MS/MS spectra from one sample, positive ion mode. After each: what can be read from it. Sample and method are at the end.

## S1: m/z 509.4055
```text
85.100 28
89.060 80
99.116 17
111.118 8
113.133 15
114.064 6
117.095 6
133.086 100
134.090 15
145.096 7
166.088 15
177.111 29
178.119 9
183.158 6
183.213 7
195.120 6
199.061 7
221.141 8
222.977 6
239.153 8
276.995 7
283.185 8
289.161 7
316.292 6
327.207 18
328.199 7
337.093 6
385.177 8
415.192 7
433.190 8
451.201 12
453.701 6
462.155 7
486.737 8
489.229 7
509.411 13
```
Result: Ion formula probably C27H57O8+. Observed at 365 s.
Structure candidates for C27H56O8 [M+H]+, most likely first: CCCCCCCCCCCCCOCCOCCOCCOCCOCCOCCOCCO (0.14); CC(C)CCCCCCCCCCOCCOCCOCCOCCOCCOCCOCCO (0.04); CCCCC(CCCC)(CCCC)OCCOCCOCCOCCOCCOCCOCCO (0.03); none of these (0.79)
Annotated peaks: 509.411 precursor; 113.133 C8H17+; 111.118 C8H15+

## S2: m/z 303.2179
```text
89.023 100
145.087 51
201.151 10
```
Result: Likely dibutyl 2-butoxybutanedioate, CCCCOC(=O)CC(OCCCC)C(=O)OCCCC (C16H30O5, [M+H]+). Observed at 370 s.
Structure candidates for C16H30O5 [M+H]+, most likely first: dibutyl 2-butoxybutanedioate, CCCCOC(=O)CC(OCCCC)C(=O)OCCCC (0.72); bis(2-methylpropyl) 2-(2-methylpropoxy)butanedioate, CC(C)COC(=O)CC(OCC(C)C)C(=O)OCC(C)C (0.03); none of these (0.25)
Annotated peaks: 145.087 C7H13O3+; 89.023 C3H5O3+

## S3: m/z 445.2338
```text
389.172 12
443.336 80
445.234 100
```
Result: The ion is C20H39NaO7P+. Another ion of the same compound would help confirm this. Observed at 371 s.

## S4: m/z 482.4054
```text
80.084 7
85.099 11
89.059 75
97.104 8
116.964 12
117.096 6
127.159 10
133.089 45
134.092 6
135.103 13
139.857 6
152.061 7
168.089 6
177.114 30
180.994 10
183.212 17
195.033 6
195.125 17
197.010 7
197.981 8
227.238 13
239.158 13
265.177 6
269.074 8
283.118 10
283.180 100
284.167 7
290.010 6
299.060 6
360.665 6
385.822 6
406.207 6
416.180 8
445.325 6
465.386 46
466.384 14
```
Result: The ion is C25H56NO7+. A better scan would help confirm this. Observed at 374 s.
Annotated peaks: 227.238 C15H31O+; 195.125 C11H17NO2+•; 183.212 C13H27+; 135.103 C6H15O3+

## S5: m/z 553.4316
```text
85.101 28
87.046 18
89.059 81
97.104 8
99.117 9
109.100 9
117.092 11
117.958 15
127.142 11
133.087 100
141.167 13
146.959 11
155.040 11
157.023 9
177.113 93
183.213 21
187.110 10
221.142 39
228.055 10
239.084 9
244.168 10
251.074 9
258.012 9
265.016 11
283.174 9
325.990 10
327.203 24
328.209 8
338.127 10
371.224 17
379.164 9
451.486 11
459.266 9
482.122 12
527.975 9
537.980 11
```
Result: Ion formula probably C29H61O9+. Observed at 378 s.
Annotated peaks: 327.203 C14H31O8+; 177.113 C8H17O4+; 133.087 C6H13O3+; 117.092 C6H13O2+; 99.117 C7H15+; 89.059 C4H9O2+; 85.101 C6H13+

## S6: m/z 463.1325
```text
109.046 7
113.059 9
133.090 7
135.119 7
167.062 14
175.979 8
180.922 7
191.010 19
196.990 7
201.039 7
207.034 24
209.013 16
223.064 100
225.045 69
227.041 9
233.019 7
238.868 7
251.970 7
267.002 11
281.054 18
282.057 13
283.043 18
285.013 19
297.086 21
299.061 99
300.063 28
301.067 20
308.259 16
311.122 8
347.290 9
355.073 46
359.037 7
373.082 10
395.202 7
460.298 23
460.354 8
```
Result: Formula: undetermined. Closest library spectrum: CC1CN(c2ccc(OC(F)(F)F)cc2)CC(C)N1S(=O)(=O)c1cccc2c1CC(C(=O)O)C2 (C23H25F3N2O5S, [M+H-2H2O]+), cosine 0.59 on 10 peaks; too weak to name it. Observed at 392 s.

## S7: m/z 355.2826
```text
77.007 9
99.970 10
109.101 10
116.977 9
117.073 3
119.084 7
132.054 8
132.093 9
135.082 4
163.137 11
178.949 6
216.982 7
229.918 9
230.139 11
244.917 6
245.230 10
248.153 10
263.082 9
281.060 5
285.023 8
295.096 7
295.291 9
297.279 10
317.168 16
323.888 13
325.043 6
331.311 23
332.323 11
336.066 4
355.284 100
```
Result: Low-mass fragments fit 135.082 C9H11O+, 109.101 C8H13+. Formula: undetermined. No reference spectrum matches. Observed at 393 s.

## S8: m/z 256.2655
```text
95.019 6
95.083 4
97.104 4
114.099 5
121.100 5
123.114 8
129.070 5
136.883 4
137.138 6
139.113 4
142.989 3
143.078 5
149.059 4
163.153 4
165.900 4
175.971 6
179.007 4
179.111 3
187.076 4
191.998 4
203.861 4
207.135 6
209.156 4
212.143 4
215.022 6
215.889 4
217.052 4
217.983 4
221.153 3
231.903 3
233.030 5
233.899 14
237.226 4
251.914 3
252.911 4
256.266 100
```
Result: Ion formula probably C16H34NO+. A better scan would help confirm this. Observed at 395 s.

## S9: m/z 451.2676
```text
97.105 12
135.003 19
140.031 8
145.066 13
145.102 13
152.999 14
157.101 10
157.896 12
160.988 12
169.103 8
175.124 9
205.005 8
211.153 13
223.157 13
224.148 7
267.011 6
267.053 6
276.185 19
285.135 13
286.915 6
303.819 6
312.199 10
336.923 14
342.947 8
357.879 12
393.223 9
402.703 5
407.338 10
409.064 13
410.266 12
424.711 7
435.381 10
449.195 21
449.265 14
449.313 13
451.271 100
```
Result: Ion formula probably C25H39O7+. A better scan would help confirm this. Much of the strong signal is not assigned to this ion. Observed at 397 s.

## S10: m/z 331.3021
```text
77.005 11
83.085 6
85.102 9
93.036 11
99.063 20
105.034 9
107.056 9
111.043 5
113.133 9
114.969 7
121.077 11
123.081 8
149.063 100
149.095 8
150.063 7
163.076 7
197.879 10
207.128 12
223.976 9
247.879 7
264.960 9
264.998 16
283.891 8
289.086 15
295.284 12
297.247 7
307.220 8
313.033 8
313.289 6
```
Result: Low-mass fragments fit 123.081 C8H11O+, 121.077 C7H9N2+, 113.133 C8H17+, 85.102 C6H13+, 83.085 C6H11+. Formula: undetermined. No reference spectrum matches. Observed at 400 s.

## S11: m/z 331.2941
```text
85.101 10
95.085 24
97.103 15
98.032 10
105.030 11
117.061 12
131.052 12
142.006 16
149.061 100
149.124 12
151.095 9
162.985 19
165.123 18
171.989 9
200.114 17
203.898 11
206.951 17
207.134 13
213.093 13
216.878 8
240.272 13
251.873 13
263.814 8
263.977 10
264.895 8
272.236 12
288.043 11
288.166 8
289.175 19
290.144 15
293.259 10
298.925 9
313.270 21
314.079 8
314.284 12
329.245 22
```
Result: Low-mass fragments fit 165.123 C6H17N2O3+, 85.101 C6H13+. Formula: undetermined. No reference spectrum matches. Observed at 401 s.

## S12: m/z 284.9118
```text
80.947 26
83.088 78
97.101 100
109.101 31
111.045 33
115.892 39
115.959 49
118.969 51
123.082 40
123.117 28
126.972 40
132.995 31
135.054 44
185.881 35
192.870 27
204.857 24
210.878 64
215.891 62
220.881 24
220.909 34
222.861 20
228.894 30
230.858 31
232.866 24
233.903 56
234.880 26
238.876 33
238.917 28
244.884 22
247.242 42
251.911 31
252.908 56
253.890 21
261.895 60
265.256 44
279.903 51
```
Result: Formula: undetermined. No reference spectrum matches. Observed at 443 s.

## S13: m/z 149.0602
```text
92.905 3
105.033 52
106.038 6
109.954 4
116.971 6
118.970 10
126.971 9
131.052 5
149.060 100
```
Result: Tentatively Cinnamic acid, O=C(O)C=Cc1ccccc1 (C9H8O2, [M+H]+). Observed at 449 s.
Structure candidates for C9H8O2 [M+H]+, most likely first: Cinnamic acid, O=C(O)C=Cc1ccccc1 (0.61); Vinyl benzoate, C=COC(=O)c1ccccc1 (0.09); none of these (0.30)
Annotated peaks: 149.060 precursor; 105.033 C7H5O+ (loss of C2H4O)

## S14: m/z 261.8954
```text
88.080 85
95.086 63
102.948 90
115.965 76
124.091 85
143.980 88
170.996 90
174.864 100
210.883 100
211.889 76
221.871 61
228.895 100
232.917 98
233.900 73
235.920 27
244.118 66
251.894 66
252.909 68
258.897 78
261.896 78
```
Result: Ion formula probably C4H2BrNNaO6+. A better scan would help confirm this. Much of the strong signal is not assigned to this ion. Observed at 493 s.

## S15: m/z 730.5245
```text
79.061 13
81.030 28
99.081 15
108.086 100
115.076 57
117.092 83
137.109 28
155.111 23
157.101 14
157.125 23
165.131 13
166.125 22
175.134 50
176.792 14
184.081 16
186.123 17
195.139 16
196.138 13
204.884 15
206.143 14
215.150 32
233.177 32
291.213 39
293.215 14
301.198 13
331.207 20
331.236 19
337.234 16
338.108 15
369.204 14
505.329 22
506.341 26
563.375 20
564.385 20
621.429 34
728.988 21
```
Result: Low-mass fragments fit 117.092 C6H13O2+. Formula: undetermined. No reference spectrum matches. Observed at 494 s.

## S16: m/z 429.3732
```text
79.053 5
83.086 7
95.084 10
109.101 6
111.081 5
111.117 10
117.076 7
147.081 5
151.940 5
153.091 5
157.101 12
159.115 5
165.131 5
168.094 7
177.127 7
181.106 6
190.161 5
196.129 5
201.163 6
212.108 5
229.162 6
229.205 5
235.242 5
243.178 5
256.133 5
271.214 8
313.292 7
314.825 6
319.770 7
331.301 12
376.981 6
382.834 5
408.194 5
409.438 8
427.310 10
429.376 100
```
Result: The ion is C29H49O2+. Observed at 498 s.

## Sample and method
Species: Homo sapiens
Mass spectrometer: maXis
Treatment: antibiotic use within <1 week
Extract: 90% EtOH
Material: stool
Clinical group: vaginal birth
Project: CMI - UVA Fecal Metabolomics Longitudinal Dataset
